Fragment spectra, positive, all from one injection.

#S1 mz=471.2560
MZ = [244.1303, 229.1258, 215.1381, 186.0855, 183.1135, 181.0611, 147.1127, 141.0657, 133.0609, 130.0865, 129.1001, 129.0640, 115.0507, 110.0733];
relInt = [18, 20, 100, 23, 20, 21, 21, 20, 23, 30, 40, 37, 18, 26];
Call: Ion formula probably C20H35N6O7+. This scan alone may not settle the call. RT = 169 s.
Annotated peaks: 215.1381 C10H19N2O3+; 181.0611 C8H9N2O3+; 147.1127 C6H15N2O2+; 141.0657 C6H9N2O2+; 133.0609 C4H9N2O3+; 130.0865 C6H12NO2+; 115.0507 C4H7N2O2+

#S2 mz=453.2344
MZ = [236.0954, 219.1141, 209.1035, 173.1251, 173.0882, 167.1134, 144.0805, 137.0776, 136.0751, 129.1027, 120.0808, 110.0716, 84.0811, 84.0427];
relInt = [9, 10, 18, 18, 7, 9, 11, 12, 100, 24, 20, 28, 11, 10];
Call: Tentatively CC(C)CC(NC(=O)C(N)CO)C(=O)NC(Cc1ccc(O)cc1)C(=O)NC(C)C(=O)O or a related isomer (C21H32N4O7, [M+H]+). Class: Polypeptides. This scan alone may not settle the call. RT = 171 s.
Candidates for C21H32N4O7 [M+H]+, with the chance of each: CC(C)CC(NC(=O)C(N)CO)C(=O)NC(Cc1ccc(O)cc1)C(=O)NC(C)C(=O)O: 13%; CCC(C)C(NC(=O)C(N)CO)C(=O)NC(Cc1ccc(O)cc1)C(=O)NC(C)C(=O)O (in silico): 3%; none of these: 84%
Annotated peaks: 167.1134 C4H15N4O3+; 144.0805 C10H10N+; 136.0751 C8H10NO+; 129.1027 C6H13N2O+; 120.0808 C8H10N+; 110.0716 C5H8N3+; 84.0811 C5H10N+

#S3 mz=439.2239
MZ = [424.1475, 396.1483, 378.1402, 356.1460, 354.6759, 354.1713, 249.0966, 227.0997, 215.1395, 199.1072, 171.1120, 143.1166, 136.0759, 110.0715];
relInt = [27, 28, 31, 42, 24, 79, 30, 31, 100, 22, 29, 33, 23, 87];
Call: Fragments with one fitting formula: 136.0759 C8H10NO+. Commonly read as 136.0759 (tyrosine immonium), though other structures fit. RT = 173 s

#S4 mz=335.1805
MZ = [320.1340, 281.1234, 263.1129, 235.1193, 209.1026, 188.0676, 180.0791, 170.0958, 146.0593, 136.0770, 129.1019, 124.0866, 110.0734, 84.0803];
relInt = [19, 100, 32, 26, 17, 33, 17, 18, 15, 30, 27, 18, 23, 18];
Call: Fragments with one fitting formula: 129.1019 C6H13N2O+, 124.0866 C6H10N3+, 84.0803 C5H10N+. Commonly read as 84.0803 (lysine or pipecolate immonium), though other structures fit. RT = 173 s

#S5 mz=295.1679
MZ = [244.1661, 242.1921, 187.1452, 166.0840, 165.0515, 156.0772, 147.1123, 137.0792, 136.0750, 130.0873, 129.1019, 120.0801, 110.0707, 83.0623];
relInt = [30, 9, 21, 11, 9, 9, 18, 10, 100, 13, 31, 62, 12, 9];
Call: Fragments with one fitting formula: 147.1123 C6H15N2O2+, 129.1019 C6H13N2O+, 120.0801 C8H10N+, 110.0707 C5H8N3+. Commonly read as 120.0801 (phenylalanine immonium), though other structures fit. RT = 173 s

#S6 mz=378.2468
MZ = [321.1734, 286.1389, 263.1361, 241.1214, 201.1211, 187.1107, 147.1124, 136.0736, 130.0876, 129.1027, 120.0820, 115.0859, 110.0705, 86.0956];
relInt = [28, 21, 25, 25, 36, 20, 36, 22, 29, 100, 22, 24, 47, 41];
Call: Fragments with one fitting formula: 147.1124 C6H15N2O2+, 115.0859 C5H11N2O+, 110.0705 C5H8N3+, 86.0956 C5H12N+. Commonly read as 110.0705 (histidine immonium), 86.0956 (leucine or isoleucine immonium), though other structures fit. RT = 173 s

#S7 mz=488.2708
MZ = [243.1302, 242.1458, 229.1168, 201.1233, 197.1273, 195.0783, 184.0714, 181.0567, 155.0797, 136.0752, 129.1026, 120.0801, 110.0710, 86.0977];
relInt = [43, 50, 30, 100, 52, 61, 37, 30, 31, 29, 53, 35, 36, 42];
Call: Fragments with one fitting formula: 136.0752 C8H10NO+, 120.0801 C8H10N+, 110.0710 C5H8N3+. Commonly read as 136.0752 (tyrosine immonium), 120.0801 (phenylalanine immonium), 110.0710 (histidine immonium), though other structures fit. RT = 175 s

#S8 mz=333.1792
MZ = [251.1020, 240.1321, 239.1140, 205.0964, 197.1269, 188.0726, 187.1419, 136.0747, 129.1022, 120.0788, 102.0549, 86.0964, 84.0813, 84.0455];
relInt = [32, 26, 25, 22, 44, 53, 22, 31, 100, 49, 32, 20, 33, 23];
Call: Ion formula probably C16H26N2NaO4+. This scan alone may not settle the call. RT = 180 s.
Annotated peaks: 205.0964 C11H13N2O2+; 197.1269 C10H17N2O2+; 136.0747 C8H10NO+; 129.1022 C6H13N2O+; 120.0788 C6H11NNa+; 102.0549 C4H8NO2+; 86.0964 C5H12N+; 84.0813 C5H10N+

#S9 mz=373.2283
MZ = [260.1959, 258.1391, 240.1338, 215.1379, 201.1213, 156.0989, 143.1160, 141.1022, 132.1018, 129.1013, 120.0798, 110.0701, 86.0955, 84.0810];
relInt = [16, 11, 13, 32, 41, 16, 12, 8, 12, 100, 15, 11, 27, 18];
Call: Fragments with one fitting formula: 141.1022 C7H13N2O+, 132.1018 C6H14NO2+, 120.0798 C8H10N+, 86.0955 C5H12N+, 84.0810 C5H10N+. Commonly read as 86.0955 (leucine or isoleucine immonium), 84.0810 (lysine or pipecolate immonium), though other structures fit. RT = 181 s

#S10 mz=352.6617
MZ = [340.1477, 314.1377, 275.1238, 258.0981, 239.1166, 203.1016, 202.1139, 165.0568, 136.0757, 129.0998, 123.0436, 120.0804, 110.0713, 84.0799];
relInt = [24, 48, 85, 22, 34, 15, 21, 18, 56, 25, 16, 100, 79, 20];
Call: Fragments with one fitting formula: 136.0757 C8H10NO+, 123.0436 C7H7O2+, 120.0804 C8H10N+, 84.0799 C5H10N+. Commonly read as 136.0757 (tyrosine immonium), 120.0804 (phenylalanine immonium), 84.0799 (lysine or pipecolate immonium), though other structures fit. RT = 181 s

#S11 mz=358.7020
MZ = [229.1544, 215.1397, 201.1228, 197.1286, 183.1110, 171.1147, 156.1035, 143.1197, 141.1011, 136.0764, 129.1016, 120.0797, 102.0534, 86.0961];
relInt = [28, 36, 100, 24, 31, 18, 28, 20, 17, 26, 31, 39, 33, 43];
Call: Fragments with one fitting formula: 129.1016 C6H13N2O+, 120.0797 C8H10N+, 86.0961 C5H12N+. Commonly read as 120.0797 (phenylalanine immonium), 86.0961 (leucine or isoleucine immonium), though other structures fit. RT = 181 s

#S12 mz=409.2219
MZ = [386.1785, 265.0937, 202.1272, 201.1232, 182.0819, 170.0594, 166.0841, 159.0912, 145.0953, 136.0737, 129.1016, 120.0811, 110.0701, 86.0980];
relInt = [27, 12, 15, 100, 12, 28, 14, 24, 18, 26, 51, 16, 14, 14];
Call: Fragments with one fitting formula: 159.0912 C10H11N2+, 129.1016 C6H13N2O+. Commonly read as 159.0912 (tryptophan immonium), though other structures fit. RT = 182 s

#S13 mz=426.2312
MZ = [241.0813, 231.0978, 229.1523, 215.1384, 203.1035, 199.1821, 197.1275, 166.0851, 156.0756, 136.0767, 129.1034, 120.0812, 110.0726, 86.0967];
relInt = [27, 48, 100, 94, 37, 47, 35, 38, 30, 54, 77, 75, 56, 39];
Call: Fragments with one fitting formula: 156.0756 C6H10N3O2+, 86.0967 C5H12N+. Commonly read as 86.0967 (leucine or isoleucine immonium), though other structures fit. RT = 183 s

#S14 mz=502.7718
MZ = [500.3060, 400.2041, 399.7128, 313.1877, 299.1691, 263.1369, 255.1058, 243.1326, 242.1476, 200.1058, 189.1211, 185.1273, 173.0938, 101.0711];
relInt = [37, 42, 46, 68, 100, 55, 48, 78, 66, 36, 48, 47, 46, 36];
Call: Fragments with one fitting formula: 101.0711 C4H9N2O+. RT = 183 s

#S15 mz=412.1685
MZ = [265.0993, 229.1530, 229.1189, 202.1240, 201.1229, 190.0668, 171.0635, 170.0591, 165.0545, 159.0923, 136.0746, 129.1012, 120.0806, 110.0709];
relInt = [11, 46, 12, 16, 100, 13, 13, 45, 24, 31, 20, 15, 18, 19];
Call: Fragments with one fitting formula: 120.0806 C8H10N+, 110.0709 C5H8N3+. Commonly read as 120.0806 (phenylalanine immonium), 110.0709 (histidine immonium), though other structures fit. RT = 184 s

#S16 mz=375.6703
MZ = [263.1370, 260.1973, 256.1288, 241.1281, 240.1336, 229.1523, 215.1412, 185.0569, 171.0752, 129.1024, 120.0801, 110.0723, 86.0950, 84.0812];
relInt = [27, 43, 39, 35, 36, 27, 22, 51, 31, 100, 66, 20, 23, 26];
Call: Fragments with one fitting formula: 171.0752 C7H11N2O3+, 129.1024 C6H13N2O+, 120.0801 C8H10N+. Commonly read as 120.0801 (phenylalanine immonium), though other structures fit. RT = 187 s

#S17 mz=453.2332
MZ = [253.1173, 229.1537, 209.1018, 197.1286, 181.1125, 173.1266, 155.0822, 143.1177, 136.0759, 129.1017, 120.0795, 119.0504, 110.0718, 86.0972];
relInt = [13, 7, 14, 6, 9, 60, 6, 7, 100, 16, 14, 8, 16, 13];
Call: Tentatively CC(C)CC(NC(=O)C(N)CO)C(=O)NC(Cc1ccc(O)cc1)C(=O)NC(C)C(=O)O or a related isomer (C21H32N4O7, [M+H]+). Class: Polypeptides. RT = 188 s.
Candidates for C21H32N4O7 [M+H]+, with the chance of each: CC(C)CC(NC(=O)C(N)CO)C(=O)NC(Cc1ccc(O)cc1)C(=O)NC(C)C(=O)O: 16%; CCC(C)C(NC(=O)C(N)CO)C(=O)NC(Cc1ccc(O)cc1)C(=O)NC(C)C(=O)O (in silico): 4%; none of these: 80%
Annotated peaks: 253.1173 C12H17N2O4+; 229.1537 C11H21N2O3+; 197.1286 C10H17N2O2+; 143.1177 C7H15N2O+; 136.0759 C8H10NO+; 129.1017 C6H13N2O+; 120.0795 C8H10N+

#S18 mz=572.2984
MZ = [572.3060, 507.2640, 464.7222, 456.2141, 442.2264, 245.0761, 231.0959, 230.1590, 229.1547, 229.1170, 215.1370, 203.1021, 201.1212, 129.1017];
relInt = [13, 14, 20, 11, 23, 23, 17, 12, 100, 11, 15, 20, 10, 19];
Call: Fragments with one fitting formula: 129.1017 C6H13N2O+. RT = 189 s

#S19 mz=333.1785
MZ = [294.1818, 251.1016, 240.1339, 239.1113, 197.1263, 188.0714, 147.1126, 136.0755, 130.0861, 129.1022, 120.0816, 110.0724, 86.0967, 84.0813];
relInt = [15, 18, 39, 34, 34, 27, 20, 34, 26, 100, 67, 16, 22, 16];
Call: Fragments with one fitting formula: 147.1126 C6H15N2O2+, 136.0755 C8H10NO+, 130.0861 C6H12NO2+, 129.1022 C6H13N2O+, 86.0967 C5H12N+. Commonly read as 136.0755 (tyrosine immonium), 86.0967 (leucine or isoleucine immonium), though other structures fit. RT = 189 s

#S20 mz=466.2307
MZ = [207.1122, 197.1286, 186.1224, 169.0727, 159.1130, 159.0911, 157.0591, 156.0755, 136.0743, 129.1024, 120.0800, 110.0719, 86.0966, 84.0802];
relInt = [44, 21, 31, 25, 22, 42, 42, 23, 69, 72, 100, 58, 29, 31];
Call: Likely formula C21H31N5O7 ([M+H]+, ion C21H32N5O7+). This scan alone may not settle the call. RT = 190 s.
Candidates for C21H31N5O7 [M+H]+, with the chance of each: CC(C)C(NC(=O)C(Cc1ccccc1)NC(=O)C(CO)NC(=O)C(N)CC(N)=O)C(=O)O (in silico): 11%; none of these: 89%
Annotated peaks: 207.1122 C11H15N2O2+; 197.1286 C10H17N2O2+; 186.1224 C8H16N3O2+; 169.0727 C8H11NO3+•; 159.1130 C7H15N2O2+; 159.0911 C10H11N2+; 156.0755 C6H10N3O2+; 129.1024 C6H13N2O+; 120.0800 C8H10N+; 86.0966 C5H12N+; 84.0802 C5H10N+

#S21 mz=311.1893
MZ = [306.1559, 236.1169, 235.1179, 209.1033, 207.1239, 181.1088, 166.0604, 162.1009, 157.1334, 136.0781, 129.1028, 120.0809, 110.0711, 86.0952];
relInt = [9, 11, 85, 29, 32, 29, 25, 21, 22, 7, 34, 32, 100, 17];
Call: Fragments with one fitting formula: 157.1334 C8H17N2O+, 120.0809 C8H10N+, 110.0711 C5H8N3+. Commonly read as 120.0809 (phenylalanine immonium), 110.0711 (histidine immonium), though other structures fit. RT = 190 s

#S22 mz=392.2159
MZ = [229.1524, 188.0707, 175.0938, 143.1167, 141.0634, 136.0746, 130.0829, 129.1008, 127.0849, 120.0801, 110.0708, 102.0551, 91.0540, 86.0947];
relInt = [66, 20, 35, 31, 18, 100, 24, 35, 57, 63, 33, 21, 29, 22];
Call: Likely formula C20H29N3O5 ([M+H]+, ion C20H30N3O5+). This scan alone may not settle the call. RT = 191 s.
Candidates for C20H29N3O5 [M+H]+, with the chance of each: Tyr-Pro-Ile, CCC(C)C(NC(=O)C1CCCN1C(=O)C(N)Cc1ccc(O)cc1)C(=O)O: 15%; Tyr-Pro-Leu, CC(C)CC(NC(=O)C1CCCN1C(=O)C(N)Cc1ccc(O)cc1)C(=O)O: 8%; none of these: 77%
Annotated peaks: 188.0707 C11H10NO2+; 143.1167 C7H15N2O+; 136.0746 C8H10NO+; 129.1008 C6H13N2O+; 120.0801 C8H10N+; 110.0708 C5H8N3+; 102.0551 C4H8NO2+; 91.0540 C7H7+

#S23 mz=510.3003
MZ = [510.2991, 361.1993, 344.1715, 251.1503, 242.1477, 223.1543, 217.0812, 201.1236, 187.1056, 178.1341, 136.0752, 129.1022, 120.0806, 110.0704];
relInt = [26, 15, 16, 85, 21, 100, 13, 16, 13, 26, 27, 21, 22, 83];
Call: Likely formula C23H39N7O6 ([M+H]+, ion C23H40N7O6+). RT = 191 s.
Annotated peaks: 510.2991 C23H40N7O6+ precursor; 344.1715 C19H24N2O4+•; 251.1503 C12H19N4O2+; 242.1477 C9H18N6O2+•; 223.1543 C11H19N4O+; 217.0812 C8H13N2O5+; 201.1236 C9H17N2O3+; 178.1341 C10H16N3+; 136.0752 C8H10NO+; 129.1022 C6H13N2O+; 120.0806 C8H10N+; 110.0704 C5H8N3+

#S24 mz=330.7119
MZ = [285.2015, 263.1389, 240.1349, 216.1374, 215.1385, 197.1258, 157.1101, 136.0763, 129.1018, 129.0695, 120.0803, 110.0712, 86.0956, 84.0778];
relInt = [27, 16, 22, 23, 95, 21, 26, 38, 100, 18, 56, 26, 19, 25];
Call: Fragments with one fitting formula: 129.1018 C6H13N2O+, 129.0695 C10H9+, 120.0803 C8H10N+, 86.0956 C5H12N+. Commonly read as 120.0803 (phenylalanine immonium), 86.0956 (leucine or isoleucine immonium), though other structures fit. RT = 191 s

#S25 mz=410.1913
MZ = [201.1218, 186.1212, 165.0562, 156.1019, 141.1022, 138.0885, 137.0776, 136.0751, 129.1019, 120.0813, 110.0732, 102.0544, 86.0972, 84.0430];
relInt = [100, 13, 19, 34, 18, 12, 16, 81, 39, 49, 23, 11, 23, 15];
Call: Tentatively Leu-Asp-Tyr, CC(C)CC(N)C(=O)NC(CC(=O)O)C(=O)NC(Cc1ccc(O)cc1)C(=O)O or a related isomer (C19H27N3O7, [M+H]+). Class: Polypeptides. RT = 191 s.
Annotated peaks: 201.1218 C9H17N2O3+; 165.0562 C12H7N+•; 156.1019 C8H14NO2+; 141.1022 C7H13N2O+; 136.0751 C8H10NO+; 129.1019 C6H13N2O+; 120.0813 C8H10N+; 102.0544 C4H8NO2+

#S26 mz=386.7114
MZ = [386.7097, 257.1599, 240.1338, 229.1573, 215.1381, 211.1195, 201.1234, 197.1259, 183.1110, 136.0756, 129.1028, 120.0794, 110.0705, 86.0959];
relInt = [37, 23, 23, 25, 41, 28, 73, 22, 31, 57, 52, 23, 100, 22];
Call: Fragments with one fitting formula: 136.0756 C8H10NO+, 110.0705 C5H8N3+, 86.0959 C5H12N+. Commonly read as 136.0756 (tyrosine immonium), 110.0705 (histidine immonium), 86.0959 (leucine or isoleucine immonium), though other structures fit. RT = 191 s

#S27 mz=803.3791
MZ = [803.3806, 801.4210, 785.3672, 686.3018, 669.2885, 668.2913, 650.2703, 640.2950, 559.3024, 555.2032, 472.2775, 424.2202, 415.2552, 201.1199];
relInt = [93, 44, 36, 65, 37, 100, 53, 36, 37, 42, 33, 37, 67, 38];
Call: Mass differences fit H2O to 785.3672. RT = 191 s

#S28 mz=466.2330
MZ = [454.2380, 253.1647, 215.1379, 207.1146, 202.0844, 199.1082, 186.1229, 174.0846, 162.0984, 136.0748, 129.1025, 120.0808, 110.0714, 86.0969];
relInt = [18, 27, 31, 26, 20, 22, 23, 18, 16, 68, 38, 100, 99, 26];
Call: Fragments with one fitting formula: 129.1025 C6H13N2O+, 120.0808 C8H10N+. Commonly read as 120.0808 (phenylalanine immonium), though other structures fit. RT = 192 s

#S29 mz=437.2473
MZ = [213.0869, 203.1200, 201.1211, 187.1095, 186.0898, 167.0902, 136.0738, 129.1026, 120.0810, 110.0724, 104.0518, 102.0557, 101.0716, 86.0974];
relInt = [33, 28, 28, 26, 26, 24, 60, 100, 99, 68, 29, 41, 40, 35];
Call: Fragments with one fitting formula: 120.0810 C8H10N+. Commonly read as 120.0810 (phenylalanine immonium), though other structures fit. RT = 192 s

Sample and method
Sample origin: Homo sapiens
MS platform: maXis
Clinical group: cystic fibrosis
Material: sputum
Extract: ethyl acetate and methanol
Method: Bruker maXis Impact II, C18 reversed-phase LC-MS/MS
Dataset: Longitudinal CF Sputum Samples
